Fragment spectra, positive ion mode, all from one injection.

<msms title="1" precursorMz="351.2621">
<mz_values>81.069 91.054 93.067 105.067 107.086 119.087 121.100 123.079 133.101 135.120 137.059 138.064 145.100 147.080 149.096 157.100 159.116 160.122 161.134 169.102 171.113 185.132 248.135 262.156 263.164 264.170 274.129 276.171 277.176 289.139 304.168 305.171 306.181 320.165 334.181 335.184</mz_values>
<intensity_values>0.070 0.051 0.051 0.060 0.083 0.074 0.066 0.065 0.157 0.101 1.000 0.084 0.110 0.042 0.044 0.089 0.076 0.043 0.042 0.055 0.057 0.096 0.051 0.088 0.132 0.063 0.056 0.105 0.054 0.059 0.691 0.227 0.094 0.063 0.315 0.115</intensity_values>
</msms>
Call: Fragments with one fitting formula: 159.116 C12H15+, 145.100 C11H13+, 133.101 C10H13+, 121.100 C9H13+, 91.054 C7H7+, 81.069 C6H9+. Observed at 6.2 min.

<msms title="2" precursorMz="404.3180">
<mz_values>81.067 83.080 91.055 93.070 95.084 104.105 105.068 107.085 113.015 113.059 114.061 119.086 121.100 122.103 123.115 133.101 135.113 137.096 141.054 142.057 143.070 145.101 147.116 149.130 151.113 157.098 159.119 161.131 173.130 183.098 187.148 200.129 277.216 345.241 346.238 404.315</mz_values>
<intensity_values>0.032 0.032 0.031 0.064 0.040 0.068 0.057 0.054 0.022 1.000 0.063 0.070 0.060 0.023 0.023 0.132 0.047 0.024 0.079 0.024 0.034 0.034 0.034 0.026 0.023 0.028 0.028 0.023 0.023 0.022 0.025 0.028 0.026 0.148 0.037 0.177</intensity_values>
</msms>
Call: Fragments with one fitting formula: 141.054 C7H9O3+, 133.101 C10H13+, 121.100 C9H13+, 107.085 C8H11+, 93.070 C7H9+. Ranked ion formulas (unconfirmed): C22H46NO3S+ (score 0.48, explains 57%). Observed at 6.2 min.

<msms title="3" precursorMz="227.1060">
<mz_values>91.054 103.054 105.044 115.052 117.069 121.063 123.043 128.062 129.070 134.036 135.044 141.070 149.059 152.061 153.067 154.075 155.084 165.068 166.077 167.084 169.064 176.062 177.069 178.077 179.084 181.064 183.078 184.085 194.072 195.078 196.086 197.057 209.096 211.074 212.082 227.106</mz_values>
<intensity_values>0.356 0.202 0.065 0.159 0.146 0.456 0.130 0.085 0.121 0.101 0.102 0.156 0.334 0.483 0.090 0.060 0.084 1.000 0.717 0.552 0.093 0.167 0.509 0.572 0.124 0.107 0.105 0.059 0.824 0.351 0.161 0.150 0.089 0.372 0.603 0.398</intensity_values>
<annotation>"C7H7+ loss of C8H8O2" "C8H7+ loss of C7H8O2" "" "" "C9H9+ loss of C6H6O2" "C8H9O+ loss of C7H6O" "C7H7O2+ loss of C8H8" "" "" "C8H6O2+•" "C8H7O2+ loss of C7H8" "C11H9+ loss of C4H6O2" "C9H9O2+ loss of C6H6" "C12H8+•" "" "" "C12H11+ loss of C3H4O2" "C13H9+ loss of C2H6O2" "C13H10+•" "C13H11+ loss of C2H4O2" "C12H9O+ loss of C3H6O" "C14H8+•" "C14H9+ loss of CH6O2" "C14H10+•" "C14H11+ loss of CH4O2" "C13H9O+ loss of C2H6O" "" "" "C14H10O+•" "C14H11O+ loss of CH4O" "" "" "C15H13O+ loss of H2O" "C14H11O2+ loss of CH4" "C14H12O2+•" "C15H15O2+ precursor"</annotation>
</msms>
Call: [M+H]+ of C15H14O2; best candidate, uncertain: Pinosylvin methyl ether, COc1cc(O)cc(C=Cc2ccccc2)c1. Estimated probability 0.62. Observed at 6.2 min.
Ranked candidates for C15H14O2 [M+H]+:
Pinosylvin methyl ether, COc1cc(O)cc(C=Cc2ccccc2)c1 (0.62)
5-methoxy-2-[(E)-2-phenylethenyl]phenol, COc1ccc(C=Cc2ccccc2)c(O)c1 (0.06)
other (0.32)

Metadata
Source given for the study: food metagenome
Mass spectrometer: maXis
Study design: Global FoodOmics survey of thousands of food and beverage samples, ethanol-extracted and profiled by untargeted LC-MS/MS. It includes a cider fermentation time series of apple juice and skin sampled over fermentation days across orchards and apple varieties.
Extract: ethanol-water
Method: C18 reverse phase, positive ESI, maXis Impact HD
Material: food
Data set: GFOP - Food - Plate1-26;28
